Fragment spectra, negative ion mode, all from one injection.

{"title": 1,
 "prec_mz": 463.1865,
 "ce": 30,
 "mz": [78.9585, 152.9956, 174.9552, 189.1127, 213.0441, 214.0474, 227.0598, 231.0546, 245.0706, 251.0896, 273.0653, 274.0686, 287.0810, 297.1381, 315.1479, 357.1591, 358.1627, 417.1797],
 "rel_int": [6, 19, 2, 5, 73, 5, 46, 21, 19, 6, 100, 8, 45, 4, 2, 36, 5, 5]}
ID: Candidate ion formulas, none certain: C18H31N4O8S-, score 0.24. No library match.

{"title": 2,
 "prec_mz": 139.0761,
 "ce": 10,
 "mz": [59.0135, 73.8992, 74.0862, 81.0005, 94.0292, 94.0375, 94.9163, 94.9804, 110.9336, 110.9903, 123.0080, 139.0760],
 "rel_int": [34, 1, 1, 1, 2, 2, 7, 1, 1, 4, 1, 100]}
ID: C8H11O2-; most likely C8H12O2 as [M-H]-. No structure assigned.
Annotated peaks: 59.0135 C2H3O2- | 139.0760 C8H11O2- (precursor)

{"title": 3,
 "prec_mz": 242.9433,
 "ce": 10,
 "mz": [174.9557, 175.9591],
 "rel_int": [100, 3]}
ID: Likely inorganic or metal-containing ion.

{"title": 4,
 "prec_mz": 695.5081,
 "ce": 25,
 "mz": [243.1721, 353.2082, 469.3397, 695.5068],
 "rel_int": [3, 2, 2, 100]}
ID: Ion formula C36H67N6O7-; adduct and structure open.
Annotated peaks: 469.3397 C24H45N4O5- | 695.5068 C36H67N6O7- (precursor)

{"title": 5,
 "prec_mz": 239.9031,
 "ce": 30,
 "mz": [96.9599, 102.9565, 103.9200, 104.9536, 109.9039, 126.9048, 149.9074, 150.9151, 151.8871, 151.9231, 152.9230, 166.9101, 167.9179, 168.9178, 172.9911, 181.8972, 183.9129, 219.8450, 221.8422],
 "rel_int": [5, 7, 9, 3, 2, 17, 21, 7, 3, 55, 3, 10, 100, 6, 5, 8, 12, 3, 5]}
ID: Likely inorganic or metal-containing ion.

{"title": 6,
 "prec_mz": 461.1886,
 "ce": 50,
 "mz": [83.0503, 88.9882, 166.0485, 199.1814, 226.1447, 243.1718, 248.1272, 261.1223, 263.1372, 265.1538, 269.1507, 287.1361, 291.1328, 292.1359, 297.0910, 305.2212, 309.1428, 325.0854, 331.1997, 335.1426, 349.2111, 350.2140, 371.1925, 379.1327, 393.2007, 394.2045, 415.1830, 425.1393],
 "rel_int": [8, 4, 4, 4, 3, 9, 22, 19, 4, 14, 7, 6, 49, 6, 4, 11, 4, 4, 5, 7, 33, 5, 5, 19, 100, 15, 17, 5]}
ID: Precursor loses CH2O2 to 415.1830. By mass alone: 83.0503 C5H7O-. Formula: undetermined. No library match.

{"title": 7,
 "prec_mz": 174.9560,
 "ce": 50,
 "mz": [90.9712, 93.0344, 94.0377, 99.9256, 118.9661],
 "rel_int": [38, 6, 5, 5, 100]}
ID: Likely inorganic or metal-containing ion.

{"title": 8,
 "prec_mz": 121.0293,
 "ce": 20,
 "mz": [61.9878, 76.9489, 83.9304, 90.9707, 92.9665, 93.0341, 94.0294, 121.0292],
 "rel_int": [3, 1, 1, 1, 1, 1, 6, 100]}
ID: Ion formula C7H5O2-; adduct and structure open.

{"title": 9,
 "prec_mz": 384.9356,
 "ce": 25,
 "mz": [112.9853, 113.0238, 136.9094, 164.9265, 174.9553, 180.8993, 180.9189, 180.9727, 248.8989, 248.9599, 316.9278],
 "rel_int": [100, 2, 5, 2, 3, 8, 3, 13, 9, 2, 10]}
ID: Likely inorganic or metal-containing ion.

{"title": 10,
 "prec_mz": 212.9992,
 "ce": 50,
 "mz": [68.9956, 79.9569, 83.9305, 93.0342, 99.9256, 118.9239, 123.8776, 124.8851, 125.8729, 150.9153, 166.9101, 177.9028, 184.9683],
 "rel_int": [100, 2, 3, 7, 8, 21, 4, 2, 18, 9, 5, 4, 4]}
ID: Ion formula C4H3F6O3-; adduct and structure open. A better scan would help confirm this.
Annotated peaks: 68.9956 CF3-

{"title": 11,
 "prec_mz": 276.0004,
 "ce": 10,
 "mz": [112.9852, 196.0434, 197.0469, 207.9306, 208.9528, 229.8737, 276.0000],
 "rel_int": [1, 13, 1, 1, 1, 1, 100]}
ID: C9H10NO5S2-; most likely C9H11NO5S2 as [M-H]-. No structure assigned. A better scan would help confirm this.
Annotated peaks: 196.0434 C9H10NO2S- | 276.0000 C9H10NO5S2- (precursor)
Structure candidates for C9H11NO5S2 [M-H]-, most likely first: 3-(methylthio)acetaminophen sulfate, CSc1cc(NC(C)=O)ccc1OS(=O)(=O)O, p=0.17 | other, p=0.83

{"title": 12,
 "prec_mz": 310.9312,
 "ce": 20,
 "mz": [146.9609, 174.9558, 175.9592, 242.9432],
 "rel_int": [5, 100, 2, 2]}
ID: Likely inorganic or metal-containing ion.

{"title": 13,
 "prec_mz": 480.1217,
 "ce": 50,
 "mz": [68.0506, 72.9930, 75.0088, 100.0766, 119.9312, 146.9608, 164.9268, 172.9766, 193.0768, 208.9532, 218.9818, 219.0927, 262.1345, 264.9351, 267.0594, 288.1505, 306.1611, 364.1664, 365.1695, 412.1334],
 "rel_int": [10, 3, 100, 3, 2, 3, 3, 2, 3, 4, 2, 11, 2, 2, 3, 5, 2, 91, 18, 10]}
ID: C22H23N3NaO6S-; most likely C21H23N3O4S as [M-H+HCOONa]-. No structure assigned. This ion alone may not settle the call.
Annotated peaks: 68.0506 C4H6N- | 75.0088 C2H3O3- | 288.1505 C19H18N3- | 364.1664 C21H22N3O3- | 412.1334 C21H22N3O4S-

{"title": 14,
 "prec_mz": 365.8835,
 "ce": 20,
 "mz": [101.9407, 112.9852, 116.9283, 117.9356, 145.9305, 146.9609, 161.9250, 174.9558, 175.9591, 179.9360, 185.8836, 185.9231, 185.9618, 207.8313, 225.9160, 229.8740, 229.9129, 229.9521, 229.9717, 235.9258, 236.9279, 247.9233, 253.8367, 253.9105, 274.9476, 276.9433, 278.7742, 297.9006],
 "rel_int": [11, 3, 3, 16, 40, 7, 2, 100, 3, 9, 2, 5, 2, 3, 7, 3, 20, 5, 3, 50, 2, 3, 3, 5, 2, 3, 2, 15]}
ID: Likely inorganic or metal-containing ion.

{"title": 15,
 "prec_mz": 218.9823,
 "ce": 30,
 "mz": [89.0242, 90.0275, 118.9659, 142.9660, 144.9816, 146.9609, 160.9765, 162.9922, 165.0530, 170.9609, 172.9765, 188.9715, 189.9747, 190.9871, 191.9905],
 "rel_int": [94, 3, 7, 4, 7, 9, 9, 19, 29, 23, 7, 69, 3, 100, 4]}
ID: Likely inorganic or metal-containing ion.

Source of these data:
Study organism: Homo sapiens
Dataset: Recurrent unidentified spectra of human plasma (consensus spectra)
